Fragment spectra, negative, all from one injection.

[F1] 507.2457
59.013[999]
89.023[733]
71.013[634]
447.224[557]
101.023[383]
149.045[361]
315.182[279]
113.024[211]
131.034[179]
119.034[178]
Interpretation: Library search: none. Ranked ion formulas (unconfirmed): C24H35N4O8- 0.13. Precursor loses C2H4O2 to 447.224. CE 27.5.

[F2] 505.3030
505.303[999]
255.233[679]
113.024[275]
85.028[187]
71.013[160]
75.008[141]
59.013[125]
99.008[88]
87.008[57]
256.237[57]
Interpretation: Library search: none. Ranked ion formulas (unconfirmed): C26H41N4O6- 0.17. CE 27.5.

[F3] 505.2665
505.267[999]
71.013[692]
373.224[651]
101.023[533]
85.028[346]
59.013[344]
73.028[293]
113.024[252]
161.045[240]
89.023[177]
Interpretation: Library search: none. Ranked ion formulas (unconfirmed): C25H37N4O7- 0.13. Precursor loses C5H8O4 to 373.224. CE 27.5.

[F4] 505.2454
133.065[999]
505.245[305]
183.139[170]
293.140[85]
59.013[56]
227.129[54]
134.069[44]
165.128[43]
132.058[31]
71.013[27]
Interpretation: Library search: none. Ranked ion formulas (unconfirmed): C28H33N4O5- 0.25. CE 27.5.

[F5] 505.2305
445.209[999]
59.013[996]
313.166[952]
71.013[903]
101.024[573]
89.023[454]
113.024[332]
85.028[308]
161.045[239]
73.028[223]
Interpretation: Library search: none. Ranked ion formulas (unconfirmed): C24H33N4O8- 0.15. CE 27.5.

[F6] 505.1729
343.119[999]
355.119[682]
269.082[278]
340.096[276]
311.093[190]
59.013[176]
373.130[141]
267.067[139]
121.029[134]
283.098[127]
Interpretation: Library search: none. Ranked ion formulas (unconfirmed): C26H25N4O7- 0.19. Precursor loses C5H8O4 to 373.130. CE 27.5.

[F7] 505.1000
300.028[999] <C15H8O7-•>
505.100[652] <C23H21O13- (precursor)>
271.025[550]
301.035[371] <C15H9O7->
255.030[248]
71.013[109]
243.030[101] <C13H7O5->
59.013[91]
89.023[87]
151.003[87]
Interpretation: Tentatively Quercetin-3-O-glucosyl-6''-acetate, CC(=O)OCC1OC(Oc2c(-c3ccc(O)c(O)c3)oc3cc(O)cc(O)c3c2=O)C(O)C(O)C1O or a related isomer (C23H22O13, [M-H]-). Class: Flavonoids. (p = 0.55). CE 27.5.
Possible structures for C23H22O13 [M-H]- (probability): 0.55 Quercetin-3-O-glucosyl-6''-acetate, CC(=O)OCC1OC(Oc2c(-c3ccc(O)c(O)c3)oc3cc(O)cc(O)c3c2=O)C(O)C(O)C1O | 0.07 CC(=O)OC1C(Oc2c(-c3ccc(O)c(O)c3)oc3cc(O)cc(O)c3c2=O)OC(CO)C(O)C1O | 0.38 other

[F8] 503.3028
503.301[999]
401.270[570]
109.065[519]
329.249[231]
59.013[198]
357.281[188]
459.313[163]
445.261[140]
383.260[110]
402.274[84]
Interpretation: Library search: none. Ranked ion formulas (unconfirmed): C30H39N4O3- 0.14. Precursor loses CO2 to 459.313. CE 27.5.

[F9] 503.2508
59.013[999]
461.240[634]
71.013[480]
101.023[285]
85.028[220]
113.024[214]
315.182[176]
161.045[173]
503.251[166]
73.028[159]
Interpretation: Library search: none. Ranked ion formulas (unconfirmed): C25H35N4O7- 0.12. Precursor loses C2H2O to 461.240. CE 27.5.

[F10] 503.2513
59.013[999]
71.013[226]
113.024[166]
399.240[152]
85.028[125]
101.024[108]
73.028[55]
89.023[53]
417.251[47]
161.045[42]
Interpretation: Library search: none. Ranked ion formulas (unconfirmed): C25H35N4O7- 0.14. CE 27.5.

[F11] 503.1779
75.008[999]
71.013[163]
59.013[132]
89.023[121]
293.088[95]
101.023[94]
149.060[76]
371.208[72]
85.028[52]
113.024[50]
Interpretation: Likely formula C22H32O13 ([M-H]-, ion C22H31O13-). CE 27.5.

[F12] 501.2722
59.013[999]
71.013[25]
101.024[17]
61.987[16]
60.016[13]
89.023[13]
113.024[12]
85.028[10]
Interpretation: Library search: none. Ranked ion formulas (unconfirmed): C26H37N4O6- 0.10. CE 27.5.

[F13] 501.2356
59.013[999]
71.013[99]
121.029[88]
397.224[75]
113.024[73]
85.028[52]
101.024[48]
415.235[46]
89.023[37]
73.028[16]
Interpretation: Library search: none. Ranked ion formulas (unconfirmed): C25H33N4O7- 0.15. CE 27.5.

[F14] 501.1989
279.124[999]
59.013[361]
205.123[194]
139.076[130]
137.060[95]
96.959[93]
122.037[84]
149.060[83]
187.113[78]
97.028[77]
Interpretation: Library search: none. Ranked ion formulas (unconfirmed): C24H29N4O8- 0.11. CE 27.5.

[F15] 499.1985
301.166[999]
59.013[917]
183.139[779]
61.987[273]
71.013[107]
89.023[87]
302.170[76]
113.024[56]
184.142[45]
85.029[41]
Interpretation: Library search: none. Ranked ion formulas (unconfirmed): C28H27N4O5- 0.19. CE 27.5.

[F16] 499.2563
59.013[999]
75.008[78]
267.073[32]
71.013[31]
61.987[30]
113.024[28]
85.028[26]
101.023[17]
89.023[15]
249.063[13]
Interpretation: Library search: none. Ranked ion formulas (unconfirmed): C26H35N4O6- 0.10. CE 27.5.

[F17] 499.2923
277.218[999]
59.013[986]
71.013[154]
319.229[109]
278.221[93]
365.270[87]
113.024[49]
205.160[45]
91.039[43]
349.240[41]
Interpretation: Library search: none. Ranked ion formulas (unconfirmed): C27H39N4O5- 0.16. Precursor loses C6H12O6 to 319.229. CE 27.5.

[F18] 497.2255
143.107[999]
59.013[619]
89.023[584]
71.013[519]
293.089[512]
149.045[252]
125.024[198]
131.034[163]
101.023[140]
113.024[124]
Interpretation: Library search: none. Ranked ion formulas (unconfirmed): C22H33N4O9- 0.11. CE 27.5.

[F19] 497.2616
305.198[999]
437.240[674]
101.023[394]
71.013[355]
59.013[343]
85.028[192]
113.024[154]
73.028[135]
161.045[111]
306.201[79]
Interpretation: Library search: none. Ranked ion formulas (unconfirmed): C23H37N4O8- 0.15. Precursor loses C2H4O2 to 437.240. CE 27.5.

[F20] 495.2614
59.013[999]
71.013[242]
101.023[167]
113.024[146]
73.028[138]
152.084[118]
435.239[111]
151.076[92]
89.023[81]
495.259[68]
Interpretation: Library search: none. Ranked ion formulas (unconfirmed): C27H35N4O5- 0.14. CE 27.5.

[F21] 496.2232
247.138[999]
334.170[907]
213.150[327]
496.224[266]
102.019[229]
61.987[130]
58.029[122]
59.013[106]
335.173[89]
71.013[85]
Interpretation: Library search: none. Formula: undetermined. Precursor loses C6H10O5 to 334.170. CE 27.5.

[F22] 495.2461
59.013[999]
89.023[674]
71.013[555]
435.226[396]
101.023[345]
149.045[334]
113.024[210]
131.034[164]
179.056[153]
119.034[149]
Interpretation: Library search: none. Ranked ion formulas (unconfirmed): C23H35N4O8- 0.14. Precursor loses C2H4O2 to 435.226. CE 27.5.

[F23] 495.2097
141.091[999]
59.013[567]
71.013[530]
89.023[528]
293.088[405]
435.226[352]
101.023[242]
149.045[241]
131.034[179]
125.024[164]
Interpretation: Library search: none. Ranked ion formulas (unconfirmed): C22H31N4O9- 0.14. CE 27.5.

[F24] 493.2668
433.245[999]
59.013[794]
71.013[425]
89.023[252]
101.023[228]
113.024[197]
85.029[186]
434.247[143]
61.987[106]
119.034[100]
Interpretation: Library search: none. Ranked ion formulas (unconfirmed): C24H37N4O7- 0.13. Precursor loses C2H4O2 to 433.245. CE 27.5.

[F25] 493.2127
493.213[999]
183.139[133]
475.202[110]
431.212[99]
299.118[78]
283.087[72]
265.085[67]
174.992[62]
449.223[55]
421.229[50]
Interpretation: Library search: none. Formula: undetermined. Precursor loses H2O to 475.202, CO2 to 449.223. CE 27.5.

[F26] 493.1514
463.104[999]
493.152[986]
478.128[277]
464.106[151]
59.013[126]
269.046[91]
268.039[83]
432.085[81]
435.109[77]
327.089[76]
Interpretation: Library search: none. Ranked ion formulas (unconfirmed): C27H25O9- 0.80; C28H21N4O5- 0.19. If right, neutral C27H26O9, [M-H]-. Assuming C27H25O9-: assigned ions: 463.104 C25H19O9-, 435.109 C24H19O8-, 327.089 C18H15O6-, 269.046 C15H9O5-. CE 27.5.

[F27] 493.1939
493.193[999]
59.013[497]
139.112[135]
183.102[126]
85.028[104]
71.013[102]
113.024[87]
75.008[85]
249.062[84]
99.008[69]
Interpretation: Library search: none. Ranked ion formulas (unconfirmed): C22H29N4O9- 0.25. CE 27.5.

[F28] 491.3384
491.339[999] <C29H47O6- (precursor)>
447.350[145] <C28H47O4- (CO2 lost)>
239.165[65] <C14H23O3->
139.112[50] <C9H15O->
96.959[42]
59.013[40]
448.352[22]
61.987[19]
251.165[19] <C15H23O3->
111.081[17]
Interpretation: Tentative composition C29H47O6-. (p = 0.74). CE 27.5.

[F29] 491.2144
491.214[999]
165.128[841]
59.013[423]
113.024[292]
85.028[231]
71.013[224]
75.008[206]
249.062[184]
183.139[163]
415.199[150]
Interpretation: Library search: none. Ranked ion formulas (unconfirmed): C23H31N4O8- 0.34. CE 27.5.

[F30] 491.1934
491.193[999] <C25H31O10- (precursor)>
359.151[842] <C20H23O6- (C5H8O4 lost)>
59.013[429]
344.127[254] <C19H20O6-•>
71.013[237]
89.023[172]
341.140[125] <C20H21O5- (C5H10O5 lost)>
109.029[116]
313.109[106] <C18H17O5- (C7H14O5 lost)>
360.154[93]
Interpretation: Tentatively Schizandriside, COc1cc(C2c3cc(O)c(OC)cc3CC(CO)C2COC2OCC(O)C(O)C2O)ccc1O or a related isomer (C25H32O10, [M-H]-). Class: Lignan glycosides. (p = 0.52). CE 27.5.
Possible structures for C25H32O10 [M-H]- (probability): 0.20 Schizandriside, COc1cc(C2c3cc(O)c(OC)cc3CC(CO)C2COC2OCC(O)C(O)C2O)ccc1O | 0.06 Isolariciresinol 9'-O-arabinofuranoside, COc1cc(C2c3cc(O)c(OC)cc3CC(CO)C2COC2OC(CO)C(O)C2O)ccc1O | 0.74 other

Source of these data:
Species named by the depositors: Lespedeza thunbergii subsp. Formosa
Mass spectrometer: Q Exactive
Dataset: Reference metabolome of Lespedeza thunbergii subsp. Formosa, several tissues, redundant spectra removed
